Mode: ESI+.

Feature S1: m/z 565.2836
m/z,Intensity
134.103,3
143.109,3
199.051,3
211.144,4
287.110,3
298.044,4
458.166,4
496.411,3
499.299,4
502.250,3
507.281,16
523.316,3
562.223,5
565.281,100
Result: No confident formula. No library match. Observed at 3.3 min.

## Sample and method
Source: Homo sapiens
Acquired on: maXis impact HD
Method: reverse-phase C18 LC-MS, maXis Impact HD qTOF
Material: stool (fecal swab)
Extract: 90% ethanol-water
Dataset: American Gut Phase 1 - Metabolomics
